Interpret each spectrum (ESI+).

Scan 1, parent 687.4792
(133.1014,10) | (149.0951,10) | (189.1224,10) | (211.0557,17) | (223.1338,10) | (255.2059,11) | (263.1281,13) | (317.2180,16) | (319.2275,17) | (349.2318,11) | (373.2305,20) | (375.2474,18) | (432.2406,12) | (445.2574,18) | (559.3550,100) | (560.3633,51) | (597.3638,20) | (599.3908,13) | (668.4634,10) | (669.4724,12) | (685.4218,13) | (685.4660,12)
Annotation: Losses from the precursor: H2O to 669.4724. Small ions: 133.1014 C10H13+. Ranked ion formulas (unconfirmed): C33H73N2O8P2+ 0.09. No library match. RT = 485 s

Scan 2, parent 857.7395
(107.0897,5) | (149.1345,5) | (157.1041,5) | (163.1128,6) C11H15O+ | (173.1198,8) | (195.1407,8) | (275.1948,5) | (276.2032,5) | (277.2189,17) | (389.2812,5) | (429.3723,100) C29H49O2+ | (430.3757,28) | (505.3517,6) | (543.3663,6) | (545.3840,8) | (561.3787,8) | (578.3394,5) | (601.3262,8) | (729.4432,5) | (811.5634,5) | (820.5941,6) | (837.5926,10)
Annotation: Tentative composition C58H97O4+. Another ion of the same compound would help confirm this. (p = 0.53). RT = 517 s

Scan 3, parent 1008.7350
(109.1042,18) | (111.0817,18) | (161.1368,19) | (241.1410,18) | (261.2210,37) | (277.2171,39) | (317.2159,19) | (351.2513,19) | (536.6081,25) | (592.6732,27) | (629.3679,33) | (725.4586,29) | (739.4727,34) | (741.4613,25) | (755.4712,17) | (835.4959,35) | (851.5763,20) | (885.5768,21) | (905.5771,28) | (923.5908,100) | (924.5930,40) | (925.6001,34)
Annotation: Formula: undetermined. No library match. RT = 526 s

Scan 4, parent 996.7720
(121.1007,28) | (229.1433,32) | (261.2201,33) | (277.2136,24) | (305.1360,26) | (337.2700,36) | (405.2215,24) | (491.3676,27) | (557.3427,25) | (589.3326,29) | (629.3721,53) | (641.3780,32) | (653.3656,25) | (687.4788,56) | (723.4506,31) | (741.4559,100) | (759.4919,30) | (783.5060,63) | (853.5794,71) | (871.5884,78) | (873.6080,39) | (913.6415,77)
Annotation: Small ions: 121.1007 C9H13+. Formula: undetermined. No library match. RT = 578 s

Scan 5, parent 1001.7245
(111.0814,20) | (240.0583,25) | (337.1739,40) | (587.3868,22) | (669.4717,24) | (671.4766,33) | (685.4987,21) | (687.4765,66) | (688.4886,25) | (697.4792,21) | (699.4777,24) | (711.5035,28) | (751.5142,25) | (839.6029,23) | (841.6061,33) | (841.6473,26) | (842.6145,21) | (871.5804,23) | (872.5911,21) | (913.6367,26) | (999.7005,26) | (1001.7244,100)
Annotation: Small ions: 111.0814 C7H11O+. Formula: undetermined. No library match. RT = 605 s

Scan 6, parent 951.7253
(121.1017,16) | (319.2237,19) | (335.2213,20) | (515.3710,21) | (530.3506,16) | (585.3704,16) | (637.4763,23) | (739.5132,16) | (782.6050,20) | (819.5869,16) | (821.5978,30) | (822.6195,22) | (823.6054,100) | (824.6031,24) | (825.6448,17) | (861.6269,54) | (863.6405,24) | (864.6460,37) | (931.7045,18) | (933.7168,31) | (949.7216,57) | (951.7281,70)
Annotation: Losses from the precursor: H2O to 933.7168. Small ions: 121.1017 C9H13+. Formula: undetermined. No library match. RT = 668 s

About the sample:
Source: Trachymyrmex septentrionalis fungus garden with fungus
Instrument: maXis
Method: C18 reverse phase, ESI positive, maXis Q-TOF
Strain: JKS1884
Material: fungus garden
Extract: dichloromethane-methanol 2:1
Dataset: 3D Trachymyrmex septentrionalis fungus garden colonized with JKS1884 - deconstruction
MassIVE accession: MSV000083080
